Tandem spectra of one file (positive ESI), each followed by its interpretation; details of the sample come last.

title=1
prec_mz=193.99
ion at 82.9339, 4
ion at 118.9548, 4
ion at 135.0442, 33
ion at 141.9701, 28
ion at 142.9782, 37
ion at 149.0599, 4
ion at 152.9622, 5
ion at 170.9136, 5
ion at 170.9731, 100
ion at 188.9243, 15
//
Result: Reads as inorganic or metal-containing ion. tR 21 s.

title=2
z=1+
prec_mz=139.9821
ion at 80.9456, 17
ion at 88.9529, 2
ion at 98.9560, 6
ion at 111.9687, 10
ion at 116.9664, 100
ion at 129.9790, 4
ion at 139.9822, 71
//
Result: Reads as inorganic or metal-containing ion. tR 22 s.

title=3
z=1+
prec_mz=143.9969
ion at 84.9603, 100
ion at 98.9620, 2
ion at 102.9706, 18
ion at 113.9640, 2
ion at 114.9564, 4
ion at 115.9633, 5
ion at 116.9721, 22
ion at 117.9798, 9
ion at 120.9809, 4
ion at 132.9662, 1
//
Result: Reads as inorganic or metal-containing ion. tR 26 s.

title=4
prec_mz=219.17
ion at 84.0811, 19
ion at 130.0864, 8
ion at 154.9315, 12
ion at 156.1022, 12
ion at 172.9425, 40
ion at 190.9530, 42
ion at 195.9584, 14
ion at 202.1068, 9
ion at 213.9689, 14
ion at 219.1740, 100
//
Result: By mass alone: 130.0864 C6H12NO2+, 84.0811 C5H10N+. Commonly read as 84.0811 (lysine or pipecolate immonium), though other structures fit. tR 27 s.

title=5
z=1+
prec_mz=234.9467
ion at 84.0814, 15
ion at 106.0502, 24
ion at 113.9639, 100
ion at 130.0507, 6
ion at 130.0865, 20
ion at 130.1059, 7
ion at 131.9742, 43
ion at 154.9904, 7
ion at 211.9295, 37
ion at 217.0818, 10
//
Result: Reads as inorganic or metal-containing ion. tR 28 s.

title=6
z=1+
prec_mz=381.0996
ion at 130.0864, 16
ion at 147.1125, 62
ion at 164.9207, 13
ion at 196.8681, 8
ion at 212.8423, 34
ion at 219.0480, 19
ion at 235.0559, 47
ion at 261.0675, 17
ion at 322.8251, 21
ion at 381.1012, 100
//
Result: By mass alone: 147.1125 C6H15N2O2+, 130.0864 C6H12NO2+. tR 28 s.

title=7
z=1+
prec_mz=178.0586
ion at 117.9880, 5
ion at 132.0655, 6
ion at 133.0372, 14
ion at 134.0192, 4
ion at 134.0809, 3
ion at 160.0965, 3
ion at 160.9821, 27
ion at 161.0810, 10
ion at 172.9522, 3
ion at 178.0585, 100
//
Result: By mass alone: 132.0655 C5H10NO3+. tR 29 s.

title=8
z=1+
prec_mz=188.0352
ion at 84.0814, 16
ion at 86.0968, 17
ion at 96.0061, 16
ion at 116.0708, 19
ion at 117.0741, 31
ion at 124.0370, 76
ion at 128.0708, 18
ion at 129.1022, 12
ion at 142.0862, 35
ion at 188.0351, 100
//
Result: Unassigned. tR 30 s.

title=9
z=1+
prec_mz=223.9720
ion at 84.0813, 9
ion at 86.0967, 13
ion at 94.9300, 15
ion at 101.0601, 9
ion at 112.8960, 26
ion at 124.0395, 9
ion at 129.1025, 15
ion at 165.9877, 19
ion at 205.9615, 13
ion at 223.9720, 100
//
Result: No confident match or formula. tR 31 s.

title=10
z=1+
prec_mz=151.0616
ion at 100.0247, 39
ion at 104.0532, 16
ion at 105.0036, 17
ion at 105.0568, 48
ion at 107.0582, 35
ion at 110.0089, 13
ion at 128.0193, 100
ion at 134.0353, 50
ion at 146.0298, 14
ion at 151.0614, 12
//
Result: Unknown. tR 32 s.

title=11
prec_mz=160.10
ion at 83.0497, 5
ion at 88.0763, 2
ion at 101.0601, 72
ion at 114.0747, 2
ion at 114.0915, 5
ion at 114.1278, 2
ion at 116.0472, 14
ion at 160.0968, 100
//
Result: Unknown. tR 33 s.

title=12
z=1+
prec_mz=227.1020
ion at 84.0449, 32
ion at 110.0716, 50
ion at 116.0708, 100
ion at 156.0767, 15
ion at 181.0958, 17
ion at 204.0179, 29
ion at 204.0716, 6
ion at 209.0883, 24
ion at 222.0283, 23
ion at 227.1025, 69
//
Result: By mass alone: 156.0767 C6H10N3O2+, 116.0708 C5H10NO2+, 110.0716 C5H8N3+, 84.0449 C4H6NO+. Commonly read as 110.0716 (histidine immonium), 84.0449 (glutamate or glutamine fragment), though other structures fit. tR 35 s.

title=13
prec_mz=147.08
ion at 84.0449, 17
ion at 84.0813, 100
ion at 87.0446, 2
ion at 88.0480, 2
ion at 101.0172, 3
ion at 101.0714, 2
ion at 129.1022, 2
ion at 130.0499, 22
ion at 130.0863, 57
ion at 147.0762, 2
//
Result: By mass alone: 84.0813 C5H10N+. Commonly read as 84.0813 (lysine or pipecolate immonium), though other structures fit. tR 35 s.

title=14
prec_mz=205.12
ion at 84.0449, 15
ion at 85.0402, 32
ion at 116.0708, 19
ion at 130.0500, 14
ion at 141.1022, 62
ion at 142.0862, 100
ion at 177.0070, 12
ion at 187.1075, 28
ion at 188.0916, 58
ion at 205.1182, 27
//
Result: By mass alone: 142.0862 C7H12NO2+, 141.1022 C7H13N2O+, 130.0500 C5H8NO3+, 116.0708 C5H10NO2+, 85.0402 C3H5N2O+, 84.0449 C4H6NO+. tR 35 s.

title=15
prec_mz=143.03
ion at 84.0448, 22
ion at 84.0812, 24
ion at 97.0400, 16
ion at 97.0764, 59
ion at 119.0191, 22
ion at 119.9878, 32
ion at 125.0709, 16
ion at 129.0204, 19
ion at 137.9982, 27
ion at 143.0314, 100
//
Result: No confident match or formula. tR 35 s.

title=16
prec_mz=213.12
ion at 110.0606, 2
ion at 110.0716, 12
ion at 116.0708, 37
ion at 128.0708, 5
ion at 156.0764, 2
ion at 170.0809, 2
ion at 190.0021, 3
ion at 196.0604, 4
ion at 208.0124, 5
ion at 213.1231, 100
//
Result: By mass alone: 116.0708 C5H10NO2+. tR 35 s.

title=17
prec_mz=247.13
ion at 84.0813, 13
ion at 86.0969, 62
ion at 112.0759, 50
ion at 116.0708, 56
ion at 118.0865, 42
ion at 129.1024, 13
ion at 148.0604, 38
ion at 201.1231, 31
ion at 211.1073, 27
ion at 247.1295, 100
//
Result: By mass alone: 148.0604 C5H10NO4+, 129.1024 C6H13N2O+, 118.0865 C5H12NO2+, 116.0708 C5H10NO2+, 112.0759 C6H10NO+, 86.0969 C5H12N+, 84.0813 C5H10N+. Commonly read as 86.0969 (leucine or isoleucine immonium), 84.0813 (lysine or pipecolate immonium), though other structures fit. tR 35 s.

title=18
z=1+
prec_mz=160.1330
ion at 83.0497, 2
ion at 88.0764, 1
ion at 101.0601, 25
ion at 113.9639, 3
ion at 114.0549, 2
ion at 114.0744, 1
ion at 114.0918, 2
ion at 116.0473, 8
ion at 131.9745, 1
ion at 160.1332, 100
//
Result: By mass alone: 114.0918 C6H12NO+, 101.0601 C5H9O2+. tR 37 s.

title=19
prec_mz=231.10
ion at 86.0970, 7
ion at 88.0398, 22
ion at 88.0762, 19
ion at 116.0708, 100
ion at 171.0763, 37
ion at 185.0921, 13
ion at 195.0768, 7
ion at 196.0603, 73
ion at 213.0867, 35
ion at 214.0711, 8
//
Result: By mass alone: 88.0762 C4H10NO+, 88.0398 C3H6NO2+, 86.0970 C5H12N+. tR 37 s.

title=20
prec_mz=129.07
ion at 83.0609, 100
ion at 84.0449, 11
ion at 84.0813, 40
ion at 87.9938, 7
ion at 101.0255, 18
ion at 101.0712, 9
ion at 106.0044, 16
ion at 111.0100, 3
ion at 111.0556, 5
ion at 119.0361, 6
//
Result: No annotation. tR 37 s.

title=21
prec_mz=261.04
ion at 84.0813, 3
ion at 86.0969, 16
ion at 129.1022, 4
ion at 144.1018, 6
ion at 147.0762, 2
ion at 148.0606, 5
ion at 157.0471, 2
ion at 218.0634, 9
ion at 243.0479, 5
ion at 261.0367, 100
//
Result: By mass alone: 84.0813 C5H10N+. Commonly read as 84.0813 (lysine or pipecolate immonium), though other structures fit. tR 38 s.

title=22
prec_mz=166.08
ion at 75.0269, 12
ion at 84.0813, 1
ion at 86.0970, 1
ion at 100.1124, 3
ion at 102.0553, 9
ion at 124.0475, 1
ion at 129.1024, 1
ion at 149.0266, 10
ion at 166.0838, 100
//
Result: No annotation. tR 38 s.

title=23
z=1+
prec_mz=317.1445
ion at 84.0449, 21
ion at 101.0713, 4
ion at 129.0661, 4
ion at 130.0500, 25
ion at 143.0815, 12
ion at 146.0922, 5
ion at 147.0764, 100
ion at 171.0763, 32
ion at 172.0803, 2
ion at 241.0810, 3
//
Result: By mass alone: 171.0763 C7H11N2O3+, 147.0764 C5H11N2O3+, 143.0815 C6H11N2O2+, 130.0500 C5H8NO3+, 84.0449 C4H6NO+. Commonly read as 84.0449 (glutamate or glutamine fragment), though other structures fit. tR 39 s.

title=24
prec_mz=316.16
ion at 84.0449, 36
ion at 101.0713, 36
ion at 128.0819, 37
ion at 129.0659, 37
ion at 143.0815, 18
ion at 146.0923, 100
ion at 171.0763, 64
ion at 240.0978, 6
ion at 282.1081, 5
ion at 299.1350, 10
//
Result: By mass alone: 171.0763 C7H11N2O3+, 146.0923 C5H12N3O2+, 143.0815 C6H11N2O2+, 129.0659 C5H9N2O2+, 128.0819 C5H10N3O+, 101.0713 C4H9N2O+, 84.0449 C4H6NO+. Commonly read as 84.0449 (glutamate or glutamine fragment), though other structures fit. tR 40 s.

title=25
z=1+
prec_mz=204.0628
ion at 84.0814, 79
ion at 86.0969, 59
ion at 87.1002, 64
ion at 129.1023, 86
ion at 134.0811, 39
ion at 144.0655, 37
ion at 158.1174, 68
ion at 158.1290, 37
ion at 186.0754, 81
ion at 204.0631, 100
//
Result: By mass alone: 84.0814 C5H10N+. Commonly read as 84.0814 (lysine or pipecolate immonium), though other structures fit. tR 42 s.

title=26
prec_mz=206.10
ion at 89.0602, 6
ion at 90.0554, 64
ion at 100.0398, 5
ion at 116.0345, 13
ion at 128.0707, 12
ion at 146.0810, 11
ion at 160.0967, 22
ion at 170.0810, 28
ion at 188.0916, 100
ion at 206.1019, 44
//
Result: Unassigned. tR 43 s.

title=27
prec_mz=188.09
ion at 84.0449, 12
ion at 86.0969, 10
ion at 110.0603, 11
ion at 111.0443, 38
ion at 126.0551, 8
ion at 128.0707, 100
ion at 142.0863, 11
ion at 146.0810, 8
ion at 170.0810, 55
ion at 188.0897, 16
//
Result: By mass alone: 170.0810 C8H12NO3+, 146.0810 C6H12NO3+, 142.0863 C7H12NO2+, 128.0707 C6H10NO2+, 126.0551 C6H8NO2+, 110.0603 C6H8NO+, 86.0969 C5H12N+. tR 46 s.

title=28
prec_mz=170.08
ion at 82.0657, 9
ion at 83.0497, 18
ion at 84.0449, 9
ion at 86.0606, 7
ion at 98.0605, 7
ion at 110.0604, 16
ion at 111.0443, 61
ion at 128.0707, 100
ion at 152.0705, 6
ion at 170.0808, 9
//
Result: By mass alone: 152.0705 C8H10NO2+, 128.0707 C6H10NO2+, 111.0443 C6H7O2+, 110.0604 C6H8NO+, 98.0605 C5H8NO+, 86.0606 C4H8NO+, 84.0449 C4H6NO+, 83.0497 C5H7O+, 82.0657 C5H8N+. tR 46 s.

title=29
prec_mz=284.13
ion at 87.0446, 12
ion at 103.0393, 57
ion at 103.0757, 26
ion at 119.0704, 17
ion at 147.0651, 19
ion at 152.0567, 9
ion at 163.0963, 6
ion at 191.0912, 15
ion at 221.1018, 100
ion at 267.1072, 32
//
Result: By mass alone: 119.0704 C5H11O3+, 103.0757 C5H11O2+, 103.0393 C4H7O3+, 87.0446 C4H7O2+. tR 47 s.

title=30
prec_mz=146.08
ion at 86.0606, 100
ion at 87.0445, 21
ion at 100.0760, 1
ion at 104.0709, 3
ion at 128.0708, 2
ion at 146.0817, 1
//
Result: By mass alone: 87.0445 C4H7O2+, 86.0606 C4H8NO+. tR 47 s.

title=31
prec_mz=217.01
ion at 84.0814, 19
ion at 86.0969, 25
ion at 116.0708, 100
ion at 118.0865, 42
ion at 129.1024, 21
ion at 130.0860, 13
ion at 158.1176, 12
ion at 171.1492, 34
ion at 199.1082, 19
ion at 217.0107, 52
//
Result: No annotation. tR 47 s.

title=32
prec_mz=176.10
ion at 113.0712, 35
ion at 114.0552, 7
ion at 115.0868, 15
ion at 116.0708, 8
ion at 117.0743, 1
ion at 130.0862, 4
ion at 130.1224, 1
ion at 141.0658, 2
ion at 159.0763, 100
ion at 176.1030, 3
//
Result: No confident match or formula. tR 48 s.

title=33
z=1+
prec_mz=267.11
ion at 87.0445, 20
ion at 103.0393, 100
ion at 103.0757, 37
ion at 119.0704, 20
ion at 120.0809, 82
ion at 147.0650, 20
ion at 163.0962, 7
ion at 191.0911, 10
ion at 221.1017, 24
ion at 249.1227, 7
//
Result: By mass alone: 120.0809 C8H10N+, 119.0704 C5H11O3+, 103.0757 C5H11O2+, 103.0393 C4H7O3+, 87.0445 C4H7O2+. Commonly read as 120.0809 (phenylalanine immonium), though other structures fit. tR 48 s.

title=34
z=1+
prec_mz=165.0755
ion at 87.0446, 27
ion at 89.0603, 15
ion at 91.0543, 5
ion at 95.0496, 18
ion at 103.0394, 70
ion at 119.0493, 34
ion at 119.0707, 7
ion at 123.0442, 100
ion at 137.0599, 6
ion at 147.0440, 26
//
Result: By mass alone: 119.0707 C5H11O3+, 103.0394 C4H7O3+, 89.0603 C4H9O2+, 87.0446 C4H7O2+. tR 50 s.

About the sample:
Organism or sample type: Homo sapiens
Instrument: Q Exactive
Method: Q Exactive
Material: feces
Dataset: AMG SeedGrant
